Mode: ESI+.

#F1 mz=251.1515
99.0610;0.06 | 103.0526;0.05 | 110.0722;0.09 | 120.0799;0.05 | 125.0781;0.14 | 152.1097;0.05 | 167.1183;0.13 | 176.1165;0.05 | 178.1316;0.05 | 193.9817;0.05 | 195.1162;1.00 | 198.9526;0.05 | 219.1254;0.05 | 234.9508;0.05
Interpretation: The ion is C12H19N4O2+. This scan alone may not settle the call. Much of the strong signal is not assigned to this ion. It comes off at 38 s.

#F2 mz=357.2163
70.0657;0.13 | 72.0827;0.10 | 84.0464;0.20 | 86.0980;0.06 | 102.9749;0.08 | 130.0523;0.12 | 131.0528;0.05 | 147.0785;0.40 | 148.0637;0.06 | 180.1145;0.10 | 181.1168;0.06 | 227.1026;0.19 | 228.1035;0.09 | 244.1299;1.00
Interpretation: Tentatively Ile-Pro-Gln, CCC(C)C(N)C(=O)N1CCCC1C(=O)NC(CCC(N)=O)C(=O)O or a related isomer (C16H28N4O5, [M+H]+). It comes off at 100 s.
Peak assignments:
  70.0657 C4H8N+
  86.0980 C5H12N+
  181.1168 C6H17N2O4+ loss of C10H12N2O
  227.1026 C10H15N2O4+ loss of C6H14N2O
  244.1299 C10H18N3O4+ loss of C6H11NO
Possible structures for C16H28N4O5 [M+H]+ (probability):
  Ile-Pro-Gln, CCC(C)C(N)C(=O)N1CCCC1C(=O)NC(CCC(N)=O)C(=O)O, p=38%
  Leu-Pro-Gln, CC(C)CC(N)C(=O)N1CCCC1C(=O)NC(CCC(N)=O)C(=O)O, p=20%
  not listed, p=42%

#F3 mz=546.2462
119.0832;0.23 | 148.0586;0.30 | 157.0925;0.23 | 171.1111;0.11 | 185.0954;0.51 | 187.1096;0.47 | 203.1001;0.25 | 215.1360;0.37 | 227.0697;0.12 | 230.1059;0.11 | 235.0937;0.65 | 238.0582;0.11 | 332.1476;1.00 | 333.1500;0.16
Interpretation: Ion C22H36N5O11+, likely [M+H]+ of C22H35N5O11; structure open. Class: Polypeptides. This scan alone may not settle the call. It comes off at 106 s.
Peak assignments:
  119.0832 C4H11N2O2+
  185.0954 C13H13O+
  227.0697 C14H11O3+
  230.1059 C11H12N5O+
Possible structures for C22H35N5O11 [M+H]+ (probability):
  CC(C)C(NC(=O)C(N)CC(=O)O)C(=O)N1CCCC1C(=O)NC(CO)C(=O)NC(CCC(=O)O)C(=O)O (in silico), p=17%
  not listed, p=83%

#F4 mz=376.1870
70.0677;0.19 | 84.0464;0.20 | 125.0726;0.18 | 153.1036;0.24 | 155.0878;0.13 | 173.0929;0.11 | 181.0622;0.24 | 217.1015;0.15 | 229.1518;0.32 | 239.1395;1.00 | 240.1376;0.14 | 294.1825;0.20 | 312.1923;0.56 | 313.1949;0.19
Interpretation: Best ion formula, uncertain: C19H26N3O5+. This scan alone may not settle the call. It comes off at 106 s.
Peak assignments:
  125.0726 C6H9N2O+
  153.1036 C8H13N2O+
  173.0929 C7H13N2O3+
  181.0622 C8H9N2O3+ loss of C11H17NO2
  217.1015 C17H13+ loss of C2H13N3O5
  239.1395 C12H19N2O3+ loss of C7H7NO2
  240.1376 C16H18NO+ loss of C3H8N2O4
  294.1825 C15H24N3O3+ loss of C4H2O2
Possible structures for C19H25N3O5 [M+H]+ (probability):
  Pro-Tyr-Pro, O=C(NC(Cc1ccc(O)cc1)C(=O)N1CCCC1C(=O)O)C1CCCN1, p=24%
  not listed, p=76%

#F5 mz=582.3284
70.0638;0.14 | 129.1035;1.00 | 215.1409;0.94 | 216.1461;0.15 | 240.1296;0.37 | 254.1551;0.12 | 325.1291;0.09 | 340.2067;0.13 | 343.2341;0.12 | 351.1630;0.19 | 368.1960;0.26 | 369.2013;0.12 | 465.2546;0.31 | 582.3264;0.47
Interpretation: Ion C26H44N7O8+, likely [M+H]+ of C26H43N7O8; structure open. This scan alone may not settle the call. It comes off at 107 s.
Peak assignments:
  70.0638 C4H8N+
  129.1035 C6H13N2O+
  240.1296 C6H18N5O5+
  368.1960 C16H26N5O5+
  582.3264 C26H44N7O8+ precursor

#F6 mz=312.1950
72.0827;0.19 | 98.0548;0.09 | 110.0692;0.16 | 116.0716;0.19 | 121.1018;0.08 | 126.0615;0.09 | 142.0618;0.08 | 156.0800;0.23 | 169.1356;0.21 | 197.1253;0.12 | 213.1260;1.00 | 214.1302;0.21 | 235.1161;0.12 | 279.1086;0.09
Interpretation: Tentatively Val-pro-pro, CC(C)C(N)C(=O)N1CCCC1C(=O)N1CCCC1C(=O)O or a related isomer (C15H25N3O4, [M+H]+). This scan alone may not settle the call. It comes off at 108 s.
Peak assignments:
  116.0716 C5H10NO2+ loss of C10H16N2O2
  121.1018 C9H13+ loss of C6H13N3O4
  142.0618 C5H8N3O2+ loss of C10H18O2
  156.0800 C11H10N+ loss of C4H16N2O4
Possible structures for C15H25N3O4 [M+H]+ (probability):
  Val-pro-pro, CC(C)C(N)C(=O)N1CCCC1C(=O)N1CCCC1C(=O)O, p=31%
  CCCC(N)C(=O)N1CCCC1C(=O)N1CCCC1C(=O)O (in silico), p=3%
  not listed, p=66%

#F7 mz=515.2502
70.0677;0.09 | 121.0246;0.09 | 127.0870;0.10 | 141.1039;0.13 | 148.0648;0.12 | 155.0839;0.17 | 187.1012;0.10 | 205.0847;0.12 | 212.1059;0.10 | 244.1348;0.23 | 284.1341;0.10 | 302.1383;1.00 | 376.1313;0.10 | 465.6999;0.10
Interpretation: Ion C21H35N6O9+, likely [M+H]+ of C21H34N6O9; structure open. This scan alone may not settle the call. It comes off at 109 s.
Peak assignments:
  127.0870 C6H11N2O+
  141.1039 C7H13N2O+
  155.0839 C12H11+
  212.1059 C14H14NO+
  244.1348 C15H18NO2+
  302.1383 C17H20NO4+
  376.1313 C14H22N3O9+ loss of C7H13N3
Possible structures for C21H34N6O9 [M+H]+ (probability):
  CC(C)C(NC(=O)C(N)CC(N)=O)C(=O)N1CCCC1C(=O)NCC(=O)NC(CCC(=O)O)C(=O)O (in silico), p=17%
  not listed, p=83%

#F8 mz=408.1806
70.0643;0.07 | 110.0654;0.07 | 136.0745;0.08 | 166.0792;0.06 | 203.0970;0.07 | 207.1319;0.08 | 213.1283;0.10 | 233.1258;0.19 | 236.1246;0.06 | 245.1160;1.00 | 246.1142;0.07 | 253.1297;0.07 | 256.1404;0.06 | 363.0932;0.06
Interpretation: Ion C19H26N3O7+, likely [M+H]+ of C19H25N3O7; structure open. This scan alone may not settle the call. It comes off at 109 s.
Peak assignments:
  70.0643 C4H8N+
  136.0745 C8H10NO+
  207.1319 C8H19N2O4+
  213.1283 C15H17O+ loss of C4H9N3O6
  236.1246 C8H18N3O5+ loss of C11H8O2
  246.1142 C14H16NO3+ loss of C5H10N2O4
  253.1297 C10H21O7+ loss of C9H5N3
Possible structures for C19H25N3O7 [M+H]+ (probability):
  Tyr-Pro-Glu, NC(Cc1ccc(O)cc1)C(=O)N1CCCC1C(=O)NC(CCC(=O)O)C(=O)O, p=22%
  Tyr-Glu-Pro, NC(Cc1ccc(O)cc1)C(=O)NC(CCC(=O)O)C(=O)N1CCCC1C(=O)O, p=7%
  COC(=O)CC(NC(=O)C1CCCN1C(=O)C(N)Cc1ccc(O)cc1)C(=O)O (in silico), p=3%
  not listed, p=68%

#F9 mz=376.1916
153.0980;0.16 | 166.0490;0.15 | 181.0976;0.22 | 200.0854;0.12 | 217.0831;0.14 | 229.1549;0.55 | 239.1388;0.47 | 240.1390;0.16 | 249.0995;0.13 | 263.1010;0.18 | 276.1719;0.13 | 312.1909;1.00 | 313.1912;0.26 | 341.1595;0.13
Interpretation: Best ion formula, uncertain: C19H26N3O5+. This scan alone may not settle the call. It comes off at 110 s.
Peak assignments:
  166.0490 C8H8NO3+
  181.0976 C9H13N2O2+ loss of C10H13NO3
  217.0831 C8H13N2O5+ loss of C11H13N
  229.1549 C11H21N2O3+ loss of C8H5NO2
  239.1388 C12H19N2O3+ loss of C7H7NO2
  240.1390 C16H18NO+ loss of C3H8N2O4
  263.1010 C13H15N2O4+ loss of C6H11NO
  276.1719 C15H22N3O2+ loss of C4H4O3
Possible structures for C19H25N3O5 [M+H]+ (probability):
  Pro-Tyr-Pro, O=C(NC(Cc1ccc(O)cc1)C(=O)N1CCCC1C(=O)O)C1CCCN1, p=24%
  not listed, p=76%

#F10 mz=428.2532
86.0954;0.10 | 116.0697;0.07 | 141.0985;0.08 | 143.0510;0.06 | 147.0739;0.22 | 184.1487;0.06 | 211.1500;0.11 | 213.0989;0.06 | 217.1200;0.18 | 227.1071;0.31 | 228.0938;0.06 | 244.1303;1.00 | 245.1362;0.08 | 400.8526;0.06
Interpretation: Ion C19H34N5O6+, likely [M+H]+ of C19H33N5O6; structure open. This scan alone may not settle the call. It comes off at 113 s.
Peak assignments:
  86.0954 C5H12N+
  116.0697 C5H10NO2+
  143.0510 C10H7O+
  211.1500 C16H19+
  213.0989 C8H13N4O3+
  227.1071 C15H15O2+
  244.1303 C10H18N3O4+ loss of C9H16N2O2
Possible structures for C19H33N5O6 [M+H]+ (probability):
  CCC(C)C(NC(=O)C(C)N)C(=O)N1CCCC1C(=O)NC(CCC(N)=O)C(=O)O (in silico), p=11%
  CC(C)CC(NC(=O)C(C)N)C(=O)N1CCCC1C(=O)NC(CCC(N)=O)C(=O)O (in silico), p=7%
  not listed, p=82%

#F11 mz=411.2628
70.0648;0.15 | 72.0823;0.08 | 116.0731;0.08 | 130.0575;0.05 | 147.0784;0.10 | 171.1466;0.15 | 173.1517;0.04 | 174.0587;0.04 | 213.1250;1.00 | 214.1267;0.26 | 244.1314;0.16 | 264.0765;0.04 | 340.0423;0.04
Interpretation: Tentatively CC(C)C(N)C(=O)NC(C(=O)N1CCCC1C(=O)N1CCCC1C(=O)O)C(C)C or a related isomer (C20H34N4O5, [M+H]+). It comes off at 117 s.
Peak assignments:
  70.0648 C4H8N+
  72.0823 C4H10N+
  244.1314 C10H18N3O4+ loss of C10H17NO
Possible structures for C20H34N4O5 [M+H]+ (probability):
  CC(C)C(N)C(=O)NC(C(=O)N1CCCC1C(=O)N1CCCC1C(=O)O)C(C)C, p=66%
  not listed, p=34%

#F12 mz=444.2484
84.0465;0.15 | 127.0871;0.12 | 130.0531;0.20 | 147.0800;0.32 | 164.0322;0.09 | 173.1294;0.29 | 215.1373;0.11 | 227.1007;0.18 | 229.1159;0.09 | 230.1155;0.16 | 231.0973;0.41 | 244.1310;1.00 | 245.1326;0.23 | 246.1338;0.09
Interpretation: Ion C19H34N5O7+, likely [M+H]+ of C19H33N5O7; structure open. This scan alone may not settle the call. It comes off at 117 s.
Peak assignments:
  127.0871 C6H11N2O+
  147.0800 C10H11O+
  173.1294 C8H17N2O2+
  231.0973 C9H15N2O5+

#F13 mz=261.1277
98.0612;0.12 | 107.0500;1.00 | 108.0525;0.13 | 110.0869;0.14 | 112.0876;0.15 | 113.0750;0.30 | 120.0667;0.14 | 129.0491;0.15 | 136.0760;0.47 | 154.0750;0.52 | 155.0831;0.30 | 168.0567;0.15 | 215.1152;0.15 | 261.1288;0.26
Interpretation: Best ion formula, uncertain: C19H17O+. May be an in-source fragment. Much of the strong signal is not assigned to this ion. It comes off at 118 s.

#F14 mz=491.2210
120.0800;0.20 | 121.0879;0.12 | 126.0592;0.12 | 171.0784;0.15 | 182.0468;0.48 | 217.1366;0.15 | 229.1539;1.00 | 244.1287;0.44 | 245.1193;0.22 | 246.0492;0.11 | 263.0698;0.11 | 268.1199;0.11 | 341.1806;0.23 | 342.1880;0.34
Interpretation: Ion C20H35N4O8S+, likely [M+H]+ of C20H34N4O8S; structure open. This scan alone may not settle the call. It comes off at 118 s.
Peak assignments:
  120.0800 C8H10N+
  217.1366 C10H21N2OS+
  229.1539 C11H21N2O3+
  244.1287 C10H18N3O4+
  246.0492 C11H8N3O4+

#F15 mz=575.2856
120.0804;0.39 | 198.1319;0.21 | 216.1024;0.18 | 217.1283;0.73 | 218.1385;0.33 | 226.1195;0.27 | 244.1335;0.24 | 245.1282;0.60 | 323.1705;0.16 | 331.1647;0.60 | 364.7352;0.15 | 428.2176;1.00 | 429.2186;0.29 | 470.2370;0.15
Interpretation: Tentatively NC(=O)CCC(NC(=O)C1CCCN1C(=O)C1CCCN1C(=O)C(N)Cc1ccccc1)C(=O)NC(CO)C(=O)O or a related isomer (C27H38N6O8, [M+H]+). Class: Polypeptides. This scan alone may not settle the call. It comes off at 119 s.
Peak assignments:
  120.0804 C8H10N+
  216.1024 C13H14NO2+
  217.1283 C8H17N4O3+
  226.1195 C10H16N3O3+
  244.1335 C15H18NO2+
  245.1282 C14H17N2O2+
  470.2370 C24H32N5O5+ loss of C3H7NO3
Possible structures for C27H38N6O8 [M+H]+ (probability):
  NC(=O)CCC(NC(=O)C1CCCN1C(=O)C1CCCN1C(=O)C(N)Cc1ccccc1)C(=O)NC(CO)C(=O)O, p=64%
  not listed, p=36%

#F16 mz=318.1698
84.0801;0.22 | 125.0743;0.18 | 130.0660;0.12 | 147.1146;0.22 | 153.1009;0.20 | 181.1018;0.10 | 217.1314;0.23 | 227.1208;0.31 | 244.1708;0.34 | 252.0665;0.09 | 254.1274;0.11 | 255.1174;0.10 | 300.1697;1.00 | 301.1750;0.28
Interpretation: Best ion formula, uncertain: C18H24NO4+. This scan alone may not settle the call. Much of the strong signal is not assigned to this ion. It comes off at 123 s.

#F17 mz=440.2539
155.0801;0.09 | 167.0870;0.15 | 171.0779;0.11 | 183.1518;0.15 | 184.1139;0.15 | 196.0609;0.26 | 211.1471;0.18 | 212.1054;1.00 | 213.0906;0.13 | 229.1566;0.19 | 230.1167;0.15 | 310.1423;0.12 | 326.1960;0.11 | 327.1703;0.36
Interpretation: Ion C20H34N5O6+, likely [M+H]+ of C20H33N5O6; structure open. This scan alone may not settle the call. It comes off at 123 s.
Peak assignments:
  167.0870 C13H11+
  171.0779 C7H11N2O3+
  184.1139 C13H14N+
  211.1471 C16H19+
  213.0906 C14H13O2+
  230.1167 C14H16NO2+
  327.1703 C19H23N2O3+ loss of CH11N3O3
Possible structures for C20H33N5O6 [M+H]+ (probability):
  CCC(C)C(N)C(=O)N1CCCC1C(=O)NC(CC(N)=O)C(=O)N1CCCC1C(=O)O (in silico), p=5%
  CC(C)CC(N)C(=O)N1CCCC1C(=O)NC(CC(N)=O)C(=O)N1CCCC1C(=O)O (in silico), p=5%
  not listed, p=90%

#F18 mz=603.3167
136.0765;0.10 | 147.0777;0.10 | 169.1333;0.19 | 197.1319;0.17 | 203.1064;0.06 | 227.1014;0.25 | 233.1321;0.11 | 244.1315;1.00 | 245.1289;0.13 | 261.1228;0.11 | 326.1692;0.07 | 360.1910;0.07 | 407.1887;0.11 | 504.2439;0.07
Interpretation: [M+H]+ of C29H42N6O8; probably CC(C)C(N)C(=O)N1CCCC1C(=O)NC(Cc1ccc(O)cc1)C(=O)N1CCCC1C(=O)NC(CCC(N)=O)C(=O)O or a near isomer. It comes off at 123 s.
Peak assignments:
  136.0765 C8H10NO+
  147.0777 C5H11N2O3+
  169.1333 C9H17N2O+
  197.1319 C15H17+
  203.1064 C13H15O2+
  233.1321 C18H17+
  245.1289 C14H17N2O2+
  261.1228 C14H17N2O3+
  504.2439 C24H34N5O7+ loss of C5H9NO
Possible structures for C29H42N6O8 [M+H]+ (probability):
  CC(C)C(N)C(=O)N1CCCC1C(=O)NC(Cc1ccc(O)cc1)C(=O)N1CCCC1C(=O)NC(CCC(N)=O)C(=O)O, p=75%
  not listed, p=25%

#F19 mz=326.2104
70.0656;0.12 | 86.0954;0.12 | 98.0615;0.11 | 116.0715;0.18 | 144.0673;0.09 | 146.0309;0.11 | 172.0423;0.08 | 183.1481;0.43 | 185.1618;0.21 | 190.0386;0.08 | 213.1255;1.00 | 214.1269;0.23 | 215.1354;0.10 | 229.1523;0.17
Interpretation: Best ion formula, uncertain: C16H28N3O4+. This scan alone may not settle the call. It comes off at 124 s.
Peak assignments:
  70.0656 C4H8N+
  86.0954 C5H12N+
  98.0615 C5H8NO+
  116.0715 C5H10NO2+
  183.1481 C10H19N2O+ loss of C6H9NO3
  229.1523 C11H21N2O3+ loss of C5H7NO
Possible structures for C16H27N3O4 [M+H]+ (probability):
  Ile-Pro-Pro, CCC(C)C(N)C(=O)N1CCCC1C(=O)N1CCCC1C(=O)O, p=25%
  Leu-Pro-Pro, CC(C)CC(N)C(=O)N1CCCC1C(=O)N1CCCC1C(=O)O, p=23%
  not listed, p=52%

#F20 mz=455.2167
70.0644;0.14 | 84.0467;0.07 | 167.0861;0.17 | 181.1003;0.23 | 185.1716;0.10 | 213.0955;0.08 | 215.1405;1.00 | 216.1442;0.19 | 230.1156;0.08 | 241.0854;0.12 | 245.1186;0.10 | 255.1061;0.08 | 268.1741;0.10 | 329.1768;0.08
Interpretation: Ion C20H31N4O8+, likely [M+H]+ of C20H30N4O8; structure open. This scan alone may not settle the call. It comes off at 125 s.
Peak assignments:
  70.0644 C4H8N+
  167.0861 C13H11+
  181.1003 C14H13+
  241.0854 C15H13O3+
  245.1186 C15H17O3+
  268.1741 C11H26NO6+ loss of C9H5N3O2
Possible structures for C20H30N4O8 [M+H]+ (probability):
  CC(C)C(NC(=O)C1CCCN1C(=O)C(CCC(=O)O)NC(=O)C1CCC(=O)N1)C(=O)O (in silico), p=18%
  not listed, p=82%

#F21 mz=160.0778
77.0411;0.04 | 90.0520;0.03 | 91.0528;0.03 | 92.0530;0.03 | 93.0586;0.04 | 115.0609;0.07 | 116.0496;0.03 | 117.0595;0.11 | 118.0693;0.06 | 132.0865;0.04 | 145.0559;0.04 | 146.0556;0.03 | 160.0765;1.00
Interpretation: The ion is C10H10NO+. This scan alone may not settle the call. It comes off at 125 s.

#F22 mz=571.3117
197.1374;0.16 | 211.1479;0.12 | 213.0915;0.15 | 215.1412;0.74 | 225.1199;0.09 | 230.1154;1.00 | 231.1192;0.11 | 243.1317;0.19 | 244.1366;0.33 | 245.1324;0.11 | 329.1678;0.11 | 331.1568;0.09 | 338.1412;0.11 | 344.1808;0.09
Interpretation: Ion C25H43N6O9+, likely [M+H]+ of C25H42N6O9; structure open. This scan alone may not settle the call. It comes off at 128 s.
Peak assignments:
  211.1479 C16H19+
  213.0915 C14H13O2+
  225.1199 C6H17N4O5+
  245.1324 C19H17+
  338.1412 C13H24NO9+
Possible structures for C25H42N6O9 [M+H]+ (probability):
  CCC(C)C(NC(=O)C(N)CCC(=O)O)C(=O)NC(C(=O)N1CCCC1C(=O)NC(CC(N)=O)C(=O)O)C(C)C, p=40%
  not listed, p=60%

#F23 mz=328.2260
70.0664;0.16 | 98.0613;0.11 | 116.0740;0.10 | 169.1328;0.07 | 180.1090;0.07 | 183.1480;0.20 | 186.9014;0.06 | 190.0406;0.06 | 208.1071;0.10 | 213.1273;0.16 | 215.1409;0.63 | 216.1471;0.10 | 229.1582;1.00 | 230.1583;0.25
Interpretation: Best ion formula, uncertain: C16H30N3O4+. This scan alone may not settle the call. It comes off at 131 s.
Peak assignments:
  70.0664 C4H8N+
  98.0613 C5H8NO+
  169.1328 C9H17N2O+ loss of C7H13NO3
  183.1480 C10H19N2O+ loss of C6H11NO3
  213.1273 C15H17O+ loss of CH13N3O3
Possible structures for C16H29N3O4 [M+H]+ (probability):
  CCC(C)C(NC(=O)C1CCCN1C(=O)C(N)C(C)C)C(=O)O, p=15%
  Diprotin B, CC(C)CC(NC(=O)C1CCCN1C(=O)C(N)C(C)C)C(=O)O, p=13%
  Ile-Pro-Val, CCC(C)C(N)C(=O)N1CCCC1C(=O)NC(C(=O)O)C(C)C, p=5%
  not listed, p=67%

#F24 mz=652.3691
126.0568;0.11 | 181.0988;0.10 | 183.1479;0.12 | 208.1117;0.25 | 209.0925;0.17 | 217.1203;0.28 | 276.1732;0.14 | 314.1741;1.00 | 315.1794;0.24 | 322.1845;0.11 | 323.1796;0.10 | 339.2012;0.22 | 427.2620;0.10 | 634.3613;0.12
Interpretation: Ion C30H50N7O9+, likely [M+H]+ of C30H49N7O9; structure open. It comes off at 131 s.
Peak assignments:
  126.0568 C6H8NO2+
  181.0988 C9H13N2O2+
  208.1117 C15H14N+
  209.0925 C10H13N2O3+
  634.3613 C30H48N7O8+ loss of H2O
Possible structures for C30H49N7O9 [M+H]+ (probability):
  CC(C)CC(NC(=O)C1CCCN1C(=O)C(N)CCC(N)=O)C(=O)N1CCCC1C(=O)N1CCCC1C(=O)NC(C(=O)O)C(C)O (in silico), p=13%
  not listed, p=87%

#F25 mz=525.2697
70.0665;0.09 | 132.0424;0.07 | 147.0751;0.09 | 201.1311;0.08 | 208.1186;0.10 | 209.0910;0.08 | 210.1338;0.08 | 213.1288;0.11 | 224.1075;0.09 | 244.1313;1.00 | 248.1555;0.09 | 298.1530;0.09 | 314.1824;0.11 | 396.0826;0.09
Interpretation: Ion C23H37N6O8+, likely [M+H]+ of C23H36N6O8; structure open. This scan alone may not settle the call. It comes off at 133 s.
Peak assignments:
  70.0665 C4H8N+
  209.0910 C10H13N2O3+
  224.1075 C15H14NO+

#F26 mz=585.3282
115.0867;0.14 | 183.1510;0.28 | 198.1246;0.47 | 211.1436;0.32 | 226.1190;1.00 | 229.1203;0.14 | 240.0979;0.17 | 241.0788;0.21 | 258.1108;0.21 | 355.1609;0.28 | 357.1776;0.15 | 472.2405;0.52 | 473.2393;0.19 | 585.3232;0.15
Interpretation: Ion C26H45N6O9+, likely [M+H]+ of C26H44N6O9; structure open. It comes off at 135 s.
Peak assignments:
  115.0867 C5H11N2O+
  183.1510 C10H19N2O+
  198.1246 C9H16N3O2+
  211.1436 C11H19N2O2+
  226.1190 C10H16N3O3+
  240.0979 C10H14N3O4+
  357.1776 C15H25N4O6+
  585.3232 C26H45N6O9+ precursor
Possible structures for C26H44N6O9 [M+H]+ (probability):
  CCC(C)C(N)C(=O)N1CCCC1C(=O)NC(CCC(N)=O)C(=O)NC(CCC(=O)O)C(=O)NC(C(=O)O)C(C)C (in silico), p=9%
  CC(C)CC(N)C(=O)N1CCCC1C(=O)NC(CCC(N)=O)C(=O)NC(CCC(=O)O)C(=O)NC(C(=O)O)C(C)C (in silico), p=4%
  not listed, p=87%

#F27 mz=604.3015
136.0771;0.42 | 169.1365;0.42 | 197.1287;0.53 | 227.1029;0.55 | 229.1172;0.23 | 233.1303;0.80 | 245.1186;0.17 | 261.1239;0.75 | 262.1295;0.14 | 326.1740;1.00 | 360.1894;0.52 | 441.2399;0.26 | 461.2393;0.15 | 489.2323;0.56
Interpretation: [M+H]+ of C29H41N5O9; probably beta-casochemotide-1, CC(C)C(NC(=O)C1CCCN1C(=O)C(N)Cc1ccc(O)cc1)C(=O)NC(CCC(=O)O)C(=O)N1CCCC1C(=O)O or a near isomer. It comes off at 136 s.
Peak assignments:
  136.0771 C8H10NO+
  197.1287 C10H17N2O2+
  227.1029 C10H15N2O4+
  229.1172 C10H17N2O4+
  245.1186 C15H17O3+
  261.1239 C14H17N2O3+
  441.2399 C25H33N2O5+ loss of C4H9N3O4
  489.2323 C24H33N4O7+ loss of C5H9NO2
Possible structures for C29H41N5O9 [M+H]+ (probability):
  beta-casochemotide-1, CC(C)C(NC(=O)C1CCCN1C(=O)C(N)Cc1ccc(O)cc1)C(=O)NC(CCC(=O)O)C(=O)N1CCCC1C(=O)O, p=73%
  not listed, p=27%

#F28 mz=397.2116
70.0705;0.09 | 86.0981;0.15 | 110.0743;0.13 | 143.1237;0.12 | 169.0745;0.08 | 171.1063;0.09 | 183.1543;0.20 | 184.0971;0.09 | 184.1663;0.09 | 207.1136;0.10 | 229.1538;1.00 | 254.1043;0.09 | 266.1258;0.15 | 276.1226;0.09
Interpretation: Best ion formula, uncertain: C18H29N4O6+. The call may need more than this one scan. It comes off at 138 s.
Peak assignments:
  86.0981 C5H12N+
  169.0745 C11H9N2+
  184.0971 C9H14NO3+
  207.1136 C11H15N2O2+ loss of C7H14N2O4
  229.1538 C11H21N2O3+ loss of C7H8N2O3
  254.1043 C12H16NO5+ loss of C6H13N3O
  276.1226 C15H18NO4+ loss of C3H11N3O2

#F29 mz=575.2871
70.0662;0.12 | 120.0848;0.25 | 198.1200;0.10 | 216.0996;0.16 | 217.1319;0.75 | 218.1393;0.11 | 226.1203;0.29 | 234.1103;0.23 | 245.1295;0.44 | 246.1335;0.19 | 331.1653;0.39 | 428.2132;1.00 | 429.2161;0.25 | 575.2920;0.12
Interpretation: Tentatively NC(=O)CCC(NC(=O)C1CCCN1C(=O)C1CCCN1C(=O)C(N)Cc1ccccc1)C(=O)NC(CO)C(=O)O or a related isomer (C27H38N6O8, [M+H]+). This scan alone may not settle the call. It comes off at 139 s.
Peak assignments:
  70.0662 C4H8N+
Possible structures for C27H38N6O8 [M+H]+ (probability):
  NC(=O)CCC(NC(=O)C1CCCN1C(=O)C1CCCN1C(=O)C(N)Cc1ccccc1)C(=O)NC(CO)C(=O)O, p=54%
  not listed, p=46%

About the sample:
Species: Pseudomonas aeruginosa
Instrument: microTOF LC
Strain: PA14
Genotype: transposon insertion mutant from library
Extract: ethyl acetate/methanol
Dataset: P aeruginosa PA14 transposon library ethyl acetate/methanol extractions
